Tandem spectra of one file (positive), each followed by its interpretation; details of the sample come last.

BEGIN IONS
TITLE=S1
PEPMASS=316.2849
60.046 9
79.055 10 C6H7+
81.071 17
93.071 10 C7H9+
95.085 24 C7H11+
96.079 8
97.102 9 C7H13+
105.033 23
105.069 9 C8H9+
107.086 9 C8H11+
109.102 20 C8H13+
112.077 7
119.087 12
121.099 7
133.102 8
149.060 58
149.134 6
154.940 12
172.953 8
190.964 8
250.253 23 C17H32N+ (loss of CH6O3)
251.252 7
254.249 6 C16H32NO+ (loss of C2H6O2)
262.253 22 C18H32N+ (loss of 3 H2O)
280.264 100 C18H34NO+ (loss of 2 H2O)
281.268 20
298.273 57 C18H36NO2+ (loss of H2O)
316.285 32 precursor
END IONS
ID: Likely formula C18H37NO3 ([M+H]+, ion C18H38NO3+). Elutes at 6.2 min.
Ranked candidates for C18H37NO3 [M+H]+: Prosopine, CC(O)CCCCCCCCCCC1CCC(O)C(CO)N1 (16%); not listed (84%)

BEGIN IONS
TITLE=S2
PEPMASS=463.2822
81.071 5
95.086 9 C7H11+
98.984 8 H4O4P+
109.101 5 C8H13+
123.116 5 C9H15+
127.016 11 C2H8O4P+
155.010 12 C3H8O5P+
183.042 9 C5H12O5P+
201.052 5 C5H14O6P+
337.274 100 C21H37O3+
338.277 28
END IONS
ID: Tentatively CCCCCC=CCC=CCCCCCCCC(=O)OCC(O)COP(=O)(O)OCC or a related isomer (C23H43O7P, [M+H]+). Likely class: Glycerophospholipids. Elutes at 7.5 min.
Ranked candidates for C23H43O7P [M+H]+: CCCCCC=CCC=CCCCCCCCC(=O)OCC(O)COP(=O)(O)OCC (41%); CCCCCC=CCC=CCCCCCCCC(=O)OC(CO)COP(=O)(O)OCC (in silico) (5%); not listed (54%)

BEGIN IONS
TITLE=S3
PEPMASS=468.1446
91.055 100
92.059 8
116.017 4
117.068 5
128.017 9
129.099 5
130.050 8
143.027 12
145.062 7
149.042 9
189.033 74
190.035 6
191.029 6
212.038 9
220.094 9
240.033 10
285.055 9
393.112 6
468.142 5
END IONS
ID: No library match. No confident formula. Fragments with one fitting formula: 130.050 C5H8NO3+, 91.055 C7H7+. Elutes at 4.2 min.

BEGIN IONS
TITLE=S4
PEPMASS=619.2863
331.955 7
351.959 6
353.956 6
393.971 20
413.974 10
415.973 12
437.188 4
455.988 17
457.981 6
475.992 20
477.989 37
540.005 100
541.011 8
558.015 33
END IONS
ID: The ion is C27H49NaO12P+. Another ion of the same compound would help confirm this. Much of the strong signal is not assigned to this ion. Elutes at 6.7 min.

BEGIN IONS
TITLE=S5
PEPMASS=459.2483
81.072 13
83.087 7
93.070 11 C7H9+
95.086 18 C7H11+
98.984 31
107.085 28 C8H11+
109.102 12 C8H13+
121.102 13 C9H13+
127.016 43
131.082 7
135.092 8
135.117 14 C10H15+
137.134 7
147.117 8 C11H15+
148.997 75 C2H7NaO4P+
149.133 9 C11H17+
155.010 60
161.132 12 C12H17+
167.009 10
173.131 7
183.042 45
201.053 13
261.226 10
311.257 85 C19H35O3+
312.259 12
335.257 100
336.261 17
459.250 22 precursor
END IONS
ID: Likely formula C21H41O7P ([M+Na]+, ion C21H41NaO7P+). Likely class: Glycerophospholipids. Elutes at 7.3 min.
Ranked candidates for C21H41O7P [M+Na]+: CCCCCCC=CCCCCCCCC(=O)OCC(O)COP(=O)(O)OCC (in silico) (13%); CCCCCCC=CCCCCCCCC(=O)OCC(O)COP(=O)(OC)OC (in silico) (6%); not listed (81%)

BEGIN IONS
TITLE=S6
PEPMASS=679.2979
138.093 9
166.085 29 C7H10N4O+•
204.067 25 C14H8N2+•
287.142 9
297.122 14 C17H17N2O3+
299.139 15 C17H19N2O3+
315.136 15 C20H17N3O+•
325.117 37 C18H17N2O4+
337.118 100 C19H17N2O4+
338.122 24
357.141 20 C14H21N4O7+
369.147 14 C23H19N3O2+•
449.190 9
450.208 11
458.163 9
462.198 10 C23H30N2O8+•
464.216 52 C23H32N2O8+•
490.198 99 C27H28N3O6+
491.203 41
492.206 10
522.221 50 C25H34N2O10+•
523.230 22 C25H35N2O10+
611.253 10
622.026 11
629.259 10 C34H37N4O8+ (loss of CH6O2)
647.272 26 C34H39N4O9+ (loss of CH4O)
648.270 14
679.294 12 precursor
END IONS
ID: Tentatively Hv-NCC-1, COC(=O)C1C(=O)c2c([nH]c(Cc3[nH]c(C=O)c(C)c3CCO)c2C)C1c1[nH]c(CC2NC(=O)C(C(O)CO)=C2C)c(C)c1CCC(=O)O (C35H42N4O10, [M+H]+). Likely class: Tetrapyrroles and derivatives. Elutes at 4.3 min.
Ranked candidates for C35H42N4O10 [M+H]+: Hv-NCC-1, COC(=O)C1C(=O)c2c([nH]c(Cc3[nH]c(C=O)c(C)c3CCO)c2C)C1c1[nH]c(CC2NC(=O)C(C(O)CO)=C2C)c(C)c1CCC(=O)O (67%); not listed (33%)

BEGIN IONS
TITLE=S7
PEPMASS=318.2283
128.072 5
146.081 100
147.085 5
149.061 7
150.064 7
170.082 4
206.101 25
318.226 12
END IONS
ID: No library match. Formula candidates: C16H32NO5+, score 0.25. Fragments with one fitting formula: 146.081 C6H12NO3+. Elutes at 4.7 min.

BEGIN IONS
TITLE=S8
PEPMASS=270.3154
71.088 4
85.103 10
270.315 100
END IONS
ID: The ion is C18H40N+. This scan alone may not settle the call. Elutes at 7.8 min.

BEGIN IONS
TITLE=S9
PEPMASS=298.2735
79.055 6
81.071 10 C6H9+
82.067 5
94.067 6
95.086 8 C7H11+
105.069 6 C8H9+
107.085 6 C8H11+
109.103 5
119.086 6 C9H11+
135.115 4
250.252 28 C17H32N+ (loss of CH4O2)
251.256 6
262.253 18 C18H32N+ (loss of 2 H2O)
280.263 100 C18H34NO+ (loss of H2O)
281.266 23
END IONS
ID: A weak lead: SPB 18:2;O2, C18H35NO2, [M+H]+. Elutes at 6.4 min.

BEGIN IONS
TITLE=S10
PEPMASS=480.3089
93.071 7
95.086 10 C7H11+
98.985 13 H4O4P+
107.086 7 C8H11+
109.102 7 C8H13+
121.100 10
127.015 16 C2H8O4P+
135.118 5 C10H15+
148.998 41
155.011 22 C3H8O5P+
167.009 5
183.042 28 C5H12O5P+
201.053 13 C5H14O6P+
223.032 11
257.011 4
261.223 7
335.194 5
335.259 100 C21H35O3+
336.260 25
339.288 22
340.289 6
375.251 14
465.234 5
END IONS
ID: Tentative composition C23H47NO7P+. Elutes at 7.1 min.

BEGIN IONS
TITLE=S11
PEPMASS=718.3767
120.082 10 C8H10N+
133.060 11 C4H9N2O3+
183.149 45 C10H19N2O+
211.144 100 C11H19N2O2+
212.148 15
231.061 5 C8H11N2O6+
233.164 11 C14H21N2O+
248.086 11 C6H12N6O5+•
261.162 6
263.102 6 C13H15N2O4+
324.226 30
325.235 6 C15H29N6O2+
376.188 6
395.157 18 C17H23N4O7+
443.308 8 C18H43N4O8+
471.301 10
508.242 9
586.321 13 C25H44N7O9+
587.330 8 C27H47N4O10+
715.375 8
718.375 61 precursor
END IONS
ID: Tentative composition C34H52N7O10+. Elutes at 4.0 min.
Ranked candidates for C34H51N7O10 [M+H]+: CCC(C)C(NC(=O)C(CC(=O)O)NC(=O)C(Cc1ccc(O)cc1)NC(=O)C(NC(=O)C1CCCN1)C(C)CC)C(=O)NC(C=O)CC(N)=O (11%); CCC(C)C(NC(=O)C1CCCN1C(=O)C(N)CC(C)C)C(=O)NC(CC(N)=O)C(=O)NC(Cc1ccccc1)C(=O)NC(CC(=O)O)C(=O)O (in silico) (10%); CCC(C)C(NC(=O)C(CC(=O)O)NC(=O)C(CC(N)=O)NC(=O)C(Cc1ccccc1)NC(=O)C(NC(=O)C1CCCN1)C(C)CC)C(=O)O (in silico) (5%); not listed (74%)

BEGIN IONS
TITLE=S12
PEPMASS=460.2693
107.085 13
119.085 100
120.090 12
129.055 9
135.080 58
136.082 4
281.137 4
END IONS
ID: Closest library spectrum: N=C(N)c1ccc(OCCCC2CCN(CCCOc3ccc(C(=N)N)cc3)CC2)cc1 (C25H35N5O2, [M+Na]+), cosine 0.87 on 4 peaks; too weak to name it. No confident formula. Fragments with one fitting formula: 119.085 C9H11+, 107.085 C8H11+. Elutes at 6.3 min.

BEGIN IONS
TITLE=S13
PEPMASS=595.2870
95.086 6 C7H11+
119.085 4 C9H11+
121.102 7
133.101 6 C10H13+
147.114 4
155.011 12 C3H8O5P+
173.020 8 C3H10O6P+
261.037 7 C6H14O9P+
261.222 13 C18H29O+
335.075 5 C9H20O11P+
335.257 100 C21H35O3+
336.260 25
437.193 7 C19H34O9P+
END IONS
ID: Likely the lipid LPI 18:3 (C27H47O12P, [M+H]+). Elutes at 6.3 min.

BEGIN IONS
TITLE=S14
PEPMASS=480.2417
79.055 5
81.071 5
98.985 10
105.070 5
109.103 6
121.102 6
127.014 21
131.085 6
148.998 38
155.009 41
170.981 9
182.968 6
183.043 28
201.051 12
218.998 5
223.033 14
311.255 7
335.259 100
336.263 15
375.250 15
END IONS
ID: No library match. No confident formula. Fragments with one fitting formula: 131.085 C10H11+, 105.070 C8H9+. Elutes at 7.2 min.

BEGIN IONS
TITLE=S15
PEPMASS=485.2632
95.086 8 C7H11+
135.117 4 C10H15+
148.965 4
148.997 100 C2H7NaO4P+
167.007 7 C2H9NaO5P+
223.035 9 C5H13NaO6P+
337.274 64 C21H37O3+
338.278 16
359.251 5
485.264 37
END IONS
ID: Tentatively CCCCCC=CCC=CCCCCCCCC(=O)OCC(O)COP(=O)(O)OCC or a related isomer (C23H43O7P, [M+Na]+). Likely class: Glycerophospholipids. Elutes at 7.5 min.
Ranked candidates for C23H43O7P [M+Na]+: CCCCCC=CCC=CCCCCCCCC(=O)OCC(O)COP(=O)(O)OCC (35%); CCCCCC=CCC=CCCCCCCCC(=O)OCC(O)COP(=O)(OC)OC (in silico) (7%); not listed (58%)

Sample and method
Source given for the study: food metagenome
MS platform: maXis
Preparation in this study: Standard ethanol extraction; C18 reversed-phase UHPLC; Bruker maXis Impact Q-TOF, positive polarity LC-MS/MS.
Sample metadata: method: C18 RP-UHPLC, positive mode, maXis Impact; material: galia; treatment: raw; extract: ethanol
Study: GFOP - Food - Plate12 fruit vegetable
